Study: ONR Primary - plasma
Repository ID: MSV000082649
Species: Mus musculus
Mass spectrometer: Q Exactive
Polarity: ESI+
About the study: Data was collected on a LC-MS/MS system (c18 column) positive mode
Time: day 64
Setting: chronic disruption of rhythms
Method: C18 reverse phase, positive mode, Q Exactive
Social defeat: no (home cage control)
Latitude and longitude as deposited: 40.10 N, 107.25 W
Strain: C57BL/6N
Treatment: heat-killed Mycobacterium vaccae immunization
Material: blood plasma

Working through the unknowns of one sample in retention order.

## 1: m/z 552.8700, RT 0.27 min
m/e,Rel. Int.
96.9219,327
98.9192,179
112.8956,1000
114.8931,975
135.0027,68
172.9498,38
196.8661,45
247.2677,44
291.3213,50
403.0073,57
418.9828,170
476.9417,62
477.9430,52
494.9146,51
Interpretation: Reads as inorganic or metal-containing ion.

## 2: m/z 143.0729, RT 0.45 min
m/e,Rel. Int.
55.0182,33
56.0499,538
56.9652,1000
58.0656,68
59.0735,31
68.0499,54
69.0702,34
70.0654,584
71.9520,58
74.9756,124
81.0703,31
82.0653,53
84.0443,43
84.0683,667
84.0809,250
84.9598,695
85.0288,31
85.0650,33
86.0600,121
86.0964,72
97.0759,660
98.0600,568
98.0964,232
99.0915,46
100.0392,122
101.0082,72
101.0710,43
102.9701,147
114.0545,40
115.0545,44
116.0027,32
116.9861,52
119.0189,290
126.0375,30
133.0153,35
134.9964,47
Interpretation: Low-mass fragments fit 68.0499 C4H6N+. Formula: undetermined. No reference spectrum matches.

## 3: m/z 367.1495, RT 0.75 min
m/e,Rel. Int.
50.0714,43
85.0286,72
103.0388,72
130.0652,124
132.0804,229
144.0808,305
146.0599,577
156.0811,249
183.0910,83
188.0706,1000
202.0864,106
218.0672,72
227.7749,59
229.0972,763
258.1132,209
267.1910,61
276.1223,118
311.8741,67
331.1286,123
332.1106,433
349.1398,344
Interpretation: [M+H]+ of C17H22N2O7; probably 1-beta-D-Glucopyranosyl-L-tryptophan, NC(Cc1cn(C2OC(CO)C(O)C(O)C2O)c2ccccc12)C(=O)O or a near isomer.
Peaks: m/z 85.0286 C4H5O2+ | m/z 103.0388 C4H7O3+ | m/z 130.0652 C9H8N+ | m/z 132.0804 C9H10N+ | m/z 144.0808 C10H10N+ | m/z 146.0599 C9H8NO+ | m/z 156.0811 C11H10N+ | m/z 183.0910 C12H11N2+ | m/z 188.0706 C11H10NO2+ | m/z 202.0864 C12H12NO2+ | m/z 229.0972 C13H13N2O2+ | m/z 258.1132 C15H16NO3+ | m/z 276.1223 C15H18NO4+ | m/z 331.1286 C17H19N2O5+ | m/z 349.1398 C17H21N2O6+
Candidates for C17H22N2O7 [M+H]+, with the chance of each: Tryptophan 2-C-mannoside, NC(Cc1c(C2OC(CO)C(O)C(O)C2O)[nH]c2ccccc12)C(=O)O: 0.30 | 1-beta-D-Glucopyranosyl-L-tryptophan, NC(Cc1cn(C2OC(CO)C(O)C(O)C2O)c2ccccc12)C(=O)O: 0.22 | O=C(O)C1Cc2c([nH]c3ccccc23)C(C(O)C(O)C(O)C(O)CO)N1: 0.03 | not listed: 0.45

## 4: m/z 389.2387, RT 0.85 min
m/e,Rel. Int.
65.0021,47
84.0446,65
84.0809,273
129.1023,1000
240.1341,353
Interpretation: Best ion formula, uncertain: C17H33N4O6+.
Peaks: m/z 65.0021 C4HO+ | m/z 84.0446 C4H6NO+ | m/z 84.0809 C5H10N+ | m/z 129.1023 C6H13N2O+ | m/z 240.1341 C11H18N3O3+
Candidates for C17H32N4O6 [M+H]+, with the chance of each: Lys-Glu-Ile, CCC(C)C(NC(=O)C(CCC(=O)O)NC(=O)C(N)CCCCN)C(=O)O: 0.06 | Lys-Glu-Leu, CC(C)CC(NC(=O)C(CCC(=O)O)NC(=O)C(N)CCCCN)C(=O)O: 0.06 | Glu-Lys-Ile, CCC(C)C(NC(=O)C(CCCCN)NC(=O)C(N)CCC(=O)O)C(=O)O: 0.05 | COC(=O)CCC(N)C(=O)NC(CCCCN)C(=O)NC(C(=O)O)C(C)C (in silico): 0.03 | not listed: 0.80

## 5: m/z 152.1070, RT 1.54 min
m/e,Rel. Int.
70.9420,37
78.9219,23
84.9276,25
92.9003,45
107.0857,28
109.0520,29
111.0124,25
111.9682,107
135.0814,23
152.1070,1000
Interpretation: Ion C9H14NO+, likely [M+H]+ of C9H13NO; structure open.

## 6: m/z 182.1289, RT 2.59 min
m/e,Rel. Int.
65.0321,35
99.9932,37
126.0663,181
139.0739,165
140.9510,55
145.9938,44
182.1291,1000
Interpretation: Ion C9H16N3O+, likely [M+H]+ of C9H15N3O; structure open.
Peaks: m/z 126.0663 C5H8N3O+ | m/z 139.0739 C6H9N3O+• | m/z 182.1291 C9H16N3O+ (precursor)

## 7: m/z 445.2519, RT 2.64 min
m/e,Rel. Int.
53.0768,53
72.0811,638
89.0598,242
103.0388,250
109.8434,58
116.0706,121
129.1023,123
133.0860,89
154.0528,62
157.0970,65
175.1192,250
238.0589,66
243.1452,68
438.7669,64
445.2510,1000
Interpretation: Ion C17H33N8O6+, likely [M+H]+ of C17H32N8O6; structure open. Class: Polypeptides. A better scan would help confirm this.
Peaks: m/z 72.0811 C4H10N+ | m/z 89.0598 C4H9O2+ | m/z 103.0388 C4H7O3+ | m/z 116.0706 C5H10NO2+ | m/z 129.1023 C6H13N2O+ | m/z 133.0860 C6H13O3+ | m/z 157.0970 C7H13N2O2+ | m/z 175.1192 C6H15N4O2+ | m/z 243.1452 C10H19N4O3+ | m/z 445.2510 C17H33N8O6+ (precursor)

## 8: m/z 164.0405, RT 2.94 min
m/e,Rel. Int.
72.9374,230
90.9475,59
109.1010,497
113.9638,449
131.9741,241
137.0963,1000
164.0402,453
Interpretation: Formula: undetermined. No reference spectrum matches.

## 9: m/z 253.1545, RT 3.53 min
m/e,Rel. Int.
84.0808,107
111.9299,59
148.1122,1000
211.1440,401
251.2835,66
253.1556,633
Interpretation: Best ion formula, uncertain: C13H21N2O3+. Class: Carboxylic acids and derivatives.
Peaks: m/z 84.0808 C5H10N+ | m/z 148.1122 C10H14N+ | m/z 211.1440 C11H19N2O2+ | m/z 253.1556 C13H21N2O3+ (precursor)

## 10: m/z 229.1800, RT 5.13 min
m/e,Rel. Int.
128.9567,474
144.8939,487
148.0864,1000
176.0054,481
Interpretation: Best ion formula, uncertain: C13H25O3+. Much of the strong signal is not assigned to this ion.

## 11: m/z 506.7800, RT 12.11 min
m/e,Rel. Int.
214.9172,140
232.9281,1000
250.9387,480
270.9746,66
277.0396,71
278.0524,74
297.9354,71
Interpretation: Reads as inorganic or metal-containing ion.
